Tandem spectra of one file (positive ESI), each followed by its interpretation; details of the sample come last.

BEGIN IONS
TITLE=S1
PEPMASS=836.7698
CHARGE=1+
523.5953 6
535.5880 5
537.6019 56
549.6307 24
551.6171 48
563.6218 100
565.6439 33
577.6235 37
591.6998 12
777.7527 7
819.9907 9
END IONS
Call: Ion formula C52H102NO6+; adduct and structure open. A better scan would help confirm this. Retention 4254 s.

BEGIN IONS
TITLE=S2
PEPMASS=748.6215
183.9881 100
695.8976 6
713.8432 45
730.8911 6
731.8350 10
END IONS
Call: Tentative composition C42H87NO7P+. Retention 4245 s.

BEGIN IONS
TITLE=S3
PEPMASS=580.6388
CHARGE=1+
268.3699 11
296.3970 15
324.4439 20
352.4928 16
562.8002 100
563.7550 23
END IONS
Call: Reads as inorganic or metal-containing ion. A better scan would help confirm this. (p = 0.78). Retention 4262 s.

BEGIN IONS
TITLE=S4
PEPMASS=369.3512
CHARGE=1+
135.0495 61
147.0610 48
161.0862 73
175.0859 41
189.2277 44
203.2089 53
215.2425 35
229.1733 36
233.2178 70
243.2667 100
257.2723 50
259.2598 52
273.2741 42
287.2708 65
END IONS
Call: Ion formula C27H45+; adduct and structure open. A better scan would help confirm this. Some main peaks are unassigned, so the spectrum may be mixed. Retention 4282 s.

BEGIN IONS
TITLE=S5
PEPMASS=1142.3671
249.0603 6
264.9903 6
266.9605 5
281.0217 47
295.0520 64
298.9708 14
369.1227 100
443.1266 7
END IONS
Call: Reads as siloxane background ion. A better scan would help confirm this. (p = 0.93). Retention 4168 s.

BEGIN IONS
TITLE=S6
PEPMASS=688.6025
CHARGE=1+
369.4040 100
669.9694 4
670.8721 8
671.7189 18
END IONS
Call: Tentative composition C47H78NO2+. Some main peaks are unassigned, so the spectrum may be mixed. Retention 4290 s.

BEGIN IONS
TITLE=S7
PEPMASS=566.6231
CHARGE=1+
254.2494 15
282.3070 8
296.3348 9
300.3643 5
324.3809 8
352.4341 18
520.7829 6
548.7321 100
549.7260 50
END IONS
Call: Reads as inorganic or metal-containing ion. (p = 0.80). Retention 4226 s.

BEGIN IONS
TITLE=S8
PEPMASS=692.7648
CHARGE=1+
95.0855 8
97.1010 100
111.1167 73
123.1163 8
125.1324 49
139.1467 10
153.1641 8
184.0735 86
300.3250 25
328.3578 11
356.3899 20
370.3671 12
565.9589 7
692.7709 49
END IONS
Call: Low-mass fragments fit 153.1641 C11H21+, 125.1324 C9H17+, 123.1163 C9H15+, 111.1167 C8H15+, 97.1010 C7H13+, 95.0855 C7H11+. Retention 4269 s.

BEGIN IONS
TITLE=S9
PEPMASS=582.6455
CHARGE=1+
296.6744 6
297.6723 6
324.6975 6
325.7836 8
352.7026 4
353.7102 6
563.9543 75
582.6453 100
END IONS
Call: Reads as inorganic or metal-containing ion. (p = 0.65). Retention 4269 s.

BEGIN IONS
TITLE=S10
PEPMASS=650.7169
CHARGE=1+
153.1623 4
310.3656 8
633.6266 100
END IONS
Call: Reads as inorganic or metal-containing ion. A better scan would help confirm this. (p = 0.70). Retention 4212 s.

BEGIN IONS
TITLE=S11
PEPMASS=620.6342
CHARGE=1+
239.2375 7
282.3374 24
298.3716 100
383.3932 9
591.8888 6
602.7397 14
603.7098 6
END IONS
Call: Ion formula C41H82NO2+; adduct and structure open. A better scan would help confirm this. Retention 4257 s.

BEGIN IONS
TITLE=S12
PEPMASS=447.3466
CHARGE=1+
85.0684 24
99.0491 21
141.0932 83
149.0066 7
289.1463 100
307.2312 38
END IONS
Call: Tentative composition C28H47O4+. A better scan would help confirm this. Some main peaks are unassigned, so the spectrum may be mixed. Retention 4179 s.

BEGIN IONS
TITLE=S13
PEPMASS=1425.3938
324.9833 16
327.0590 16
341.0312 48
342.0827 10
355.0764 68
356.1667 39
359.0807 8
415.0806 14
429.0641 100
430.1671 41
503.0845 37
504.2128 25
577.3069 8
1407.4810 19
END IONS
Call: Reads as siloxane background ion. A better scan would help confirm this. (p = 0.93). Retention 4257 s.

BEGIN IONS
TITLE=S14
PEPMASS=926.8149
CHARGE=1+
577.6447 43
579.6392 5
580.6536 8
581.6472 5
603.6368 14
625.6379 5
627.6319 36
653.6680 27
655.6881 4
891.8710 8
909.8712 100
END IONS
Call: Tentative composition C59H108NO6+. Retention 4266 s.

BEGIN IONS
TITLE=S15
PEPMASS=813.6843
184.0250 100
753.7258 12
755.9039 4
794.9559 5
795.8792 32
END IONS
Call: Tentative composition C47H94N2O6P+. Retention 4274 s.

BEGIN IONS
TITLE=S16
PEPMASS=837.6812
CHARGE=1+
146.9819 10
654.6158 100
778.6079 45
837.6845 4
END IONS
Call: Likely the lipid SM 42:1;O2 (C47H95N2O6P, [M+Na]+). (p = 0.83). Retention 4186 s.
Peak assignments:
- 837.6845: C47H95N2NaO6P+ (precursor)
- 778.6079: C44H86NNaO6P+ loss of C3H9N
- 146.9819: C2H5NaO4P+

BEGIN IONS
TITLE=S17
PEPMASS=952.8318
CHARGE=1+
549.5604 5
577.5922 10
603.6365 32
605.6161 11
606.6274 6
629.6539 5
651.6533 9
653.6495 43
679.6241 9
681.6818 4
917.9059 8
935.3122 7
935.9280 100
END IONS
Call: Tentative composition C61H110NO6+. A better scan would help confirm this. Some main peaks are unassigned, so the spectrum may be mixed. Retention 4272 s.

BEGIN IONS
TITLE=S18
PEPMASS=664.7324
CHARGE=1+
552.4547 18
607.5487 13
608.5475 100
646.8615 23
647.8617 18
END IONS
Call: Reads as inorganic or metal-containing ion. (p = 0.80). Retention 4308 s.

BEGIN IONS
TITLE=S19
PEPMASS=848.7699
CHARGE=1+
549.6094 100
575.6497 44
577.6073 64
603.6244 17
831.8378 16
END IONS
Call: Ion formula C53H102NO6+; adduct and structure open. A better scan would help confirm this. Retention 4234 s.

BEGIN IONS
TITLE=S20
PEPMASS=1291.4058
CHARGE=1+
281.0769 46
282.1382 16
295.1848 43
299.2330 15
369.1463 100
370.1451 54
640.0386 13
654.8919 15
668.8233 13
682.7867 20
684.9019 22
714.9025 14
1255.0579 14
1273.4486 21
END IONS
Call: Reads as siloxane background ion. A better scan would help confirm this. (p = 0.93). Retention 4225 s.

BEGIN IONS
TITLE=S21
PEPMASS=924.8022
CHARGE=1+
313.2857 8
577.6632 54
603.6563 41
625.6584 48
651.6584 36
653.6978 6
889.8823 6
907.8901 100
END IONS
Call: Tentative composition C59H106NO6+. Retention 4235 s.

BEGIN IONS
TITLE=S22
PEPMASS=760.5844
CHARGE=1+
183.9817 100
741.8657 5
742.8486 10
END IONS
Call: Ion formula C42H83NO8P+; adduct and structure open. A better scan would help confirm this. Some main peaks are unassigned, so the spectrum may be mixed. Retention 4267 s.

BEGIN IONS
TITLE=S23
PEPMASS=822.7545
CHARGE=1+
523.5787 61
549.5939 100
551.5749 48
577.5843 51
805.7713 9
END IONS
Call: Tentative composition C51H100NO6+. A better scan would help confirm this. Retention 4232 s.

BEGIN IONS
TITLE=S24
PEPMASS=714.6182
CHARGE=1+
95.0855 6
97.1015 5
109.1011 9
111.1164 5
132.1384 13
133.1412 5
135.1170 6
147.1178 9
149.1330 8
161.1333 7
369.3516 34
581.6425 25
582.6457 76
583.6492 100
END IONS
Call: Ion formula C49H80NO2+; adduct and structure open. Some main peaks are unassigned, so the spectrum may be mixed. Retention 4303 s.

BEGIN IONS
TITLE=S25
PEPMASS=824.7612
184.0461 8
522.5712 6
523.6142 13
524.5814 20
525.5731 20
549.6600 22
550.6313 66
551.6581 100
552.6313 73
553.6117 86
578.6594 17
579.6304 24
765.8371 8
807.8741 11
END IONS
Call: Tentative composition C51H100NO6+. What was isolated is the M+2 isotope of that ion. Retention 4241 s.

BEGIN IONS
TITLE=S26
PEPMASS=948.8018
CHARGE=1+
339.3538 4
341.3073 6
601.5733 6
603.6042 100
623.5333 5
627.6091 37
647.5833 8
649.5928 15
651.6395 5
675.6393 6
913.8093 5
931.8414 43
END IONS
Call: Tentative composition C61H106NO6+. Retention 4229 s.

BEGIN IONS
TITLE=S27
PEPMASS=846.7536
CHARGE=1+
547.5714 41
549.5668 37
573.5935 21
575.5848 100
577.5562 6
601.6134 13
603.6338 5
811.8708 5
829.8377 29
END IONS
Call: Ion formula C53H100NO6+; adduct and structure open. A better scan would help confirm this. Retention 4197 s.

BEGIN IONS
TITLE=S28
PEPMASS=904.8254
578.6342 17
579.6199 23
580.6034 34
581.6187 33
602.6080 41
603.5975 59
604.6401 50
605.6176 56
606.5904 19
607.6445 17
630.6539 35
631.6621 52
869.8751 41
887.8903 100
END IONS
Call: Tentative composition C57H108NO6+. What was isolated is the M+2 isotope of that ion. Retention 4300 s.

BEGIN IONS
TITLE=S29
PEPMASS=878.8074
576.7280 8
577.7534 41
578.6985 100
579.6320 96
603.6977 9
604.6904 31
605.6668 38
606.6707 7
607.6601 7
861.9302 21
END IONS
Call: Tentative composition C55H106NO6+. What was isolated is the M+2 isotope of that ion. Retention 4283 s.

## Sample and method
Species: Homo sapiens
Mass spectrometer: LTQ Orbitrap Velos
Method: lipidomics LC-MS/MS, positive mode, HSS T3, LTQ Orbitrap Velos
Time: 24 h
Treatment: icMERS-CoV infection
Material: primary lung fibroblasts
Dataset: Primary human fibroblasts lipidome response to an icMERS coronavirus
